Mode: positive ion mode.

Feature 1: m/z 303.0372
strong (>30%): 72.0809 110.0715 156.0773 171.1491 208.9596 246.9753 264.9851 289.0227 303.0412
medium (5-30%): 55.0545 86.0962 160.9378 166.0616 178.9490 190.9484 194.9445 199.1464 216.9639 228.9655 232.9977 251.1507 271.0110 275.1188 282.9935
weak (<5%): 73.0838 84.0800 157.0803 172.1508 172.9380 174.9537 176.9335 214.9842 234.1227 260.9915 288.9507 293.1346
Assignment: Neutral losses: C4H8 to 246.9753. Small ions: 86.0962 C5H12N+, 72.0809 C4H10N+, 55.0545 C4H7+. The spectrum may be mixed. Observed at 230 s. Energy setting: 32.

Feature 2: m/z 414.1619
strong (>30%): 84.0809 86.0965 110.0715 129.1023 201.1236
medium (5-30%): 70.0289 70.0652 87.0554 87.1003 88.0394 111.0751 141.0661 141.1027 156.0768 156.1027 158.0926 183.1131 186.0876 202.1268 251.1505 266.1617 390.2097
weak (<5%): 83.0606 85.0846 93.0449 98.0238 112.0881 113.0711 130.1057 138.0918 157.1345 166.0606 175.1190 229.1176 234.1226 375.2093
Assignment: Tentative formulas, best first: C16H24N5O8+ (score 0.64, explains 85%). The first would be C16H23N5O8 as [M+H]+. If C16H24N5O8+: fragment formulas: 266.1617 C12H20N5O2+, 251.1505 C12H19N4O2+, 201.1236 C9H17N2O3+, 186.0876 C7H12N3O3+, 183.1131 C9H15N2O2+, 175.1190 C6H15N4O2+, 158.0926 C6H12N3O2+, 156.1027 C8H14NO2+, 156.0768 C6H10N3O2+, 141.1027 C7H13N2O+, 141.0661 C6H9N2O2+, 138.0918 C8H12NO+, 129.1023 C6H13N2O+, 113.0711 C5H9N2O+, 110.0715 C5H8N3+, 88.0394 C3H6NO2+, 87.0554 C3H7N2O+, 86.0965 C5H12N+, 84.0809 C5H10N+, 70.0652 C4H8N+, 70.0289 C3H4NO+. The spectrum may be mixed. Observed at 234 s. Energy setting: 32.

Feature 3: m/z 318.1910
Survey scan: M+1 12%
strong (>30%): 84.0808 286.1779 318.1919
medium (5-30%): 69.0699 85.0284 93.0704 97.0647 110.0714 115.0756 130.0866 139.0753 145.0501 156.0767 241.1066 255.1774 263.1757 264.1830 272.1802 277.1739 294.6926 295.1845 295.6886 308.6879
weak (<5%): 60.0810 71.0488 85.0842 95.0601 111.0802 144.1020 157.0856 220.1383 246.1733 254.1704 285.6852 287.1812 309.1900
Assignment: A weak lead: CAR 8:1;O2, C15H27NO6, [M+H]+. Observed at 230 s. Energy setting: 32.

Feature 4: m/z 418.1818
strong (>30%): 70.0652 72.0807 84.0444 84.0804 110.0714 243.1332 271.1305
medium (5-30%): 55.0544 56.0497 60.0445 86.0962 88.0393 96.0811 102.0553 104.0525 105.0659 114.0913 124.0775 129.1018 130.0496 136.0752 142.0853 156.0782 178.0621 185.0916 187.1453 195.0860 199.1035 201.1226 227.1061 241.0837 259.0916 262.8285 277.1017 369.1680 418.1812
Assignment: Small ions: 130.0496 C5H8NO3+, 114.0913 C6H12NO+, 110.0714 C5H8N3+, 105.0659 C3H9N2O2+, 102.0553 C4H8NO2+, 96.0811 C6H10N+, 88.0393 C3H6NO2+, 86.0962 C5H12N+, 84.0804 C5H10N+, 84.0444 C4H6NO+, 72.0807 C4H10N+, 70.0652 C4H8N+, 60.0445 C2H6NO+, 56.0497 C3H6N+, 55.0544 C4H7+. Possible markers: 110.0714 (histidine immonium), 86.0962 (leucine or isoleucine immonium), 84.0804 (lysine or pipecolate immonium). The spectrum may be mixed. Observed at 233 s. Energy setting: 32.

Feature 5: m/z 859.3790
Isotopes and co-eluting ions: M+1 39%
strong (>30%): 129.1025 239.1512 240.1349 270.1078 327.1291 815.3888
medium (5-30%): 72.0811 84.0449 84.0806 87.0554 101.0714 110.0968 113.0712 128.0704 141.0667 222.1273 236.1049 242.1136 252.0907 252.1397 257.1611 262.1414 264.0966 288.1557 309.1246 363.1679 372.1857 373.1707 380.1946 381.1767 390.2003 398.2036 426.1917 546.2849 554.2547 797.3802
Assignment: Neutral losses: CO2 to 815.3888. Small ions: 129.1025 C6H13N2O+, 128.0704 C6H10NO2+, 113.0712 C5H9N2O+, 110.0968 C7H12N+, 101.0714 C4H9N2O+, 87.0554 C3H7N2O+, 84.0806 C5H10N+, 84.0449 C4H6NO+, 72.0811 C4H10N+. Possible markers: 84.0806 (lysine or pipecolate immonium). Observed at 230 s. Energy setting: 32.

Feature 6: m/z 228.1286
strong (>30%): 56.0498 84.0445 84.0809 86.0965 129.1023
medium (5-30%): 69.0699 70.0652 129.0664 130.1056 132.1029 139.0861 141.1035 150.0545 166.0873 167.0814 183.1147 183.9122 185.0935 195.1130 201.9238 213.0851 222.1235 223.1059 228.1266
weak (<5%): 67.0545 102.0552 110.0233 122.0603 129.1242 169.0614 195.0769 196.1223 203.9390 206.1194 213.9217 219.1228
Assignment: Unassigned. The spectrum may be mixed. Observed at 235 s. Energy setting: 32.

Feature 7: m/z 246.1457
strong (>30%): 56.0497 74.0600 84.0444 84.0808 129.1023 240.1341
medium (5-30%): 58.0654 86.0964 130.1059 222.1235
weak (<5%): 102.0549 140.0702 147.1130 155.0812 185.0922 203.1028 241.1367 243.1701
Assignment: Ion formula probably C10H20N3O4+. A better scan would help confirm this. The spectrum may be mixed. Observed at 234 s. Energy setting: 32.
Peaks: 56.0497 = C3H6N+; 58.0654 = C3H8N+; 74.0600 = C3H8NO+; 84.0444 = C4H6NO+; 84.0808 = C5H10N+; 86.0964 = C5H12N+; 102.0549 = C4H8NO2+; 129.1023 = C6H13N2O+; 147.1130 = C6H15N2O2+; 203.1028 = C8H15N2O4+
Candidates for C10H19N3O4 [M+H]+, with the chance of each: Asparaginyl-Isoleucine, CCC(C)C(NC(=O)C(N)CC(N)=O)C(=O)O 0.15; Asn-Leu, CC(C)CC(NC(=O)C(N)CC(N)=O)C(=O)O 0.12; leucylasparagine, CC(C)CC(N)C(=O)NC(CC(N)=O)C(=O)O 0.03; none of these 0.70

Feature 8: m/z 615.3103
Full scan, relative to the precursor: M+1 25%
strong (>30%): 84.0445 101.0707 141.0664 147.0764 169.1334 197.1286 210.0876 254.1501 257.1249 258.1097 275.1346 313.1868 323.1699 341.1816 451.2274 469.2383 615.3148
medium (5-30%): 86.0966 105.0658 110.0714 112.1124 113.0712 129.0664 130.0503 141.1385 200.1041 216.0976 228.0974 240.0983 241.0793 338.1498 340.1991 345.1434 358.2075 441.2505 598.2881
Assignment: Small ions: 169.1334 C9H17N2O+, 147.0764 C5H11N2O3+, 141.1385 C8H17N2+, 141.0664 C6H9N2O2+, 130.0503 C5H8NO3+, 129.0664 C5H9N2O2+, 113.0712 C5H9N2O+, 112.1124 C7H14N+, 110.0714 C5H8N3+, 105.0658 C3H9N2O2+, 101.0707 C4H9N2O+, 86.0966 C5H12N+, 84.0445 C4H6NO+. Possible markers: 110.0714 (histidine immonium), 86.0966 (leucine or isoleucine immonium), 84.0445 (glutamate or glutamine fragment). Tentative formulas, best first: C24H47N4O14+ (score 0.25, explains 100%); C25H43N8O10+ (score 0.09, explains 100%). Observed at 234 s. Energy setting: 32.

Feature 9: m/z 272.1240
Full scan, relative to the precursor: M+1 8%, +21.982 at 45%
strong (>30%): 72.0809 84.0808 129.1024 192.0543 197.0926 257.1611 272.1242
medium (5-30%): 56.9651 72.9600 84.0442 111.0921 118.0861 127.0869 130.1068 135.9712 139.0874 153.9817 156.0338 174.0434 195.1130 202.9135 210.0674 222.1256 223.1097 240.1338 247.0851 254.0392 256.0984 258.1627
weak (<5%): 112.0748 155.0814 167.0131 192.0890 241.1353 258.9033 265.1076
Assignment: Likely formula C11H17N3O5 ([M+H]+, ion C11H18N3O5+). A better scan would help confirm this. Observed at 230 s. Energy setting: 32.
Peaks: 72.0809 = C4H10N+; 84.0442 = C4H6NO+; 84.0808 = C5H10N+; 111.0921 = C6H11N2+; 112.0748 = C6H10NO+; 118.0861 = C5H12NO2+; 127.0869 = C6H11N2O+; 129.1024 = C6H13N2O+; 139.0874 = C7H11N2O+; 155.0814 = C7H11N2O2+; 174.0434 = C9H6N2O2+•; 195.1130 = C10H15N2O2+; 197.0926 = C9H13N2O3+; 272.1242 = precursor

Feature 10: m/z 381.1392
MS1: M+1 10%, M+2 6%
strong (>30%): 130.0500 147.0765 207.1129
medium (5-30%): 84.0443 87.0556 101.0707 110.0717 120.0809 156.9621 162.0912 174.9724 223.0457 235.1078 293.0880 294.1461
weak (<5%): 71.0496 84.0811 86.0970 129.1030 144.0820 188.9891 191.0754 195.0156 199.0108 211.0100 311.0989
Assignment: Ion formula probably C14H22N4NaO7+. This ion alone may not settle the call. Observed at 230 s. Energy setting: 32.
Peaks: 71.0496 = C4H7O+; 84.0443 = C4H6NO+; 86.0970 = C5H12N+; 87.0556 = C3H7N2O+; 101.0707 = C4H9N2O+; 110.0717 = C5H8N3+; 120.0809 = C8H10N+; 129.1030 = C6H13N2O+; 130.0500 = C5H8NO3+; 147.0765 = C5H11N2O3+; 162.0912 = C10H12NO+; 207.1129 = C11H15N2O2+; 223.0457 = C8H7N4O4+; 235.1078 = C12H15N2O3+; 293.0880 = C12H13N4O5+; 294.1461 = C14H20N3O4+

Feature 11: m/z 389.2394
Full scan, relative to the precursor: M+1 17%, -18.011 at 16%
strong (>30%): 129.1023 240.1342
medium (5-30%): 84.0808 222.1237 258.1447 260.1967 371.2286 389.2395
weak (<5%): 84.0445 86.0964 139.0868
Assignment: Tentatively Glu-Lys-Leu, CC(C)CC(NC(=O)C(CCCCN)NC(=O)C(N)CCC(=O)O)C(=O)O or a related isomer (C17H32N4O6, [M+H]+). Likely class: Polypeptides. Observed at 234 s. Energy setting: 32.
Peaks: 84.0445 = C4H6NO+; 84.0808 = C5H10N+; 129.1023 = C6H13N2O+; 240.1342 = C11H18N3O3+; 258.1447 = C11H20N3O4+; 260.1967 = C12H26N3O3+; 371.2286 = C17H31N4O5+; 389.2395 = precursor
Candidates for C17H32N4O6 [M+H]+, with the chance of each: Glu-Lys-Leu, CC(C)CC(NC(=O)C(CCCCN)NC(=O)C(N)CCC(=O)O)C(=O)O 0.09; Glu-Lys-Ile, CCC(C)C(NC(=O)C(CCCCN)NC(=O)C(N)CCC(=O)O)C(=O)O 0.05; none of these 0.86

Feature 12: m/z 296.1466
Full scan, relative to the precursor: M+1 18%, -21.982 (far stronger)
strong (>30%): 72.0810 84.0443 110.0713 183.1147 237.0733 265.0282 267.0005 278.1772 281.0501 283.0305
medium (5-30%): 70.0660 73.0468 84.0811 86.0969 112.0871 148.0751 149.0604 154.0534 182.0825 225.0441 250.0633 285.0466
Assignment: Composition C13H23NNaO5+; not identified further. A better scan would help confirm this. Observed at 230 s. Energy setting: 32.

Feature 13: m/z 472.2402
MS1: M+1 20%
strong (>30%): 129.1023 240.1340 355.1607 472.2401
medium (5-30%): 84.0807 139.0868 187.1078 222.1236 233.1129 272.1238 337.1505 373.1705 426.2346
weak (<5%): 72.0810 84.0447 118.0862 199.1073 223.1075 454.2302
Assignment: Likely formula C20H33N5O8 ([M+H]+, ion C20H34N5O8+). Observed at 229 s. Energy setting: 32.
Peaks: 84.0807 = C5H10N+; 129.1023 = C6H13N2O+; 139.0868 = C7H11N2O+; 187.1078 = C8H15N2O3+; 222.1236 = C11H16N3O2+; 233.1129 = C9H17N2O5+; 240.1340 = C11H18N3O3+; 272.1238 = C11H18N3O5+; 337.1505 = C15H21N4O5+; 355.1607 = C15H23N4O6+; 426.2346 = C19H32N5O6+; 454.2302 = C20H32N5O7+; 472.2401 = precursor
Candidates for C20H35N5O9 [M+H-H2O]+, with the chance of each: CC(C)C(NC(=O)C(CC(=O)O)NC(=O)C(CCCCN)NC(=O)C(N)CCC(=O)O)C(=O)O (in silico) 0.15; none of these 0.85

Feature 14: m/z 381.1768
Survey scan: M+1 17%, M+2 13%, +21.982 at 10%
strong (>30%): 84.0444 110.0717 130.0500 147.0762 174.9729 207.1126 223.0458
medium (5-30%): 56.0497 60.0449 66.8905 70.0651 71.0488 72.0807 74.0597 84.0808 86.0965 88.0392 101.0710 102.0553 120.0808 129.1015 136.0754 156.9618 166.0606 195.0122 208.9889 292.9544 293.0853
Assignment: Tentatively Tyr-Ala-Gln, CC(NC(=O)C(N)Cc1ccc(O)cc1)C(=O)NC(CCC(N)=O)C(=O)O or a related isomer (C17H24N4O6, [M+H]+). Observed at 232 s. Energy setting: 32.
Peaks: 56.0497 = C3H6N+; 60.0449 = C2H6NO+; 70.0651 = C4H8N+; 71.0488 = C4H7O+; 72.0807 = C4H10N+; 74.0597 = C3H8NO+; 84.0444 = C4H6NO+; 84.0808 = C5H10N+; 86.0965 = C5H12N+; 88.0392 = C3H6NO2+; 101.0710 = C4H9N2O+; 102.0553 = C4H8NO2+; 110.0717 = C5H8N3+; 120.0808 = C8H10N+; 129.1015 = C6H13N2O+; 130.0500 = C5H8NO3+; 136.0754 = C8H10NO+; 147.0762 = C5H11N2O3+; 166.0606 = C7H8N3O2+; 207.1126 = C11H15N2O2+; 223.0458 = C8H7N4O4+
Candidates for C17H24N4O6 [M+H]+, with the chance of each: Tyr-Ala-Gln, CC(NC(=O)C(N)Cc1ccc(O)cc1)C(=O)NC(CCC(N)=O)C(=O)O 0.56; none of these 0.44

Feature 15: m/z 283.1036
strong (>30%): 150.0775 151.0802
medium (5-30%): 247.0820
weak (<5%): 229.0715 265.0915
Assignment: Composition C11H15N4O5+; not identified further. A better scan would help confirm this. The spectrum may be mixed. Observed at 234 s. Energy setting: 32.

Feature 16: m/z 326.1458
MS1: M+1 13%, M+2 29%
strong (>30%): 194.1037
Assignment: Composition C13H20N5O5+; not identified further. A better scan would help confirm this. Observed at 231 s. Energy setting: 32.
Peaks: 194.1037 = C8H12N5O+

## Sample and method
Organism: Homo sapiens
Acquired on: Thermo Q Exactive HF-X Orbitrap
Study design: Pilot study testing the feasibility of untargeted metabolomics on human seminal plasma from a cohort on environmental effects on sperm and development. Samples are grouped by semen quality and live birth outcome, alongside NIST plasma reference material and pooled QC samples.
Birth outcome: Not-live birth
Clinical group: low semen quality
Material: seminal plasma
Sample: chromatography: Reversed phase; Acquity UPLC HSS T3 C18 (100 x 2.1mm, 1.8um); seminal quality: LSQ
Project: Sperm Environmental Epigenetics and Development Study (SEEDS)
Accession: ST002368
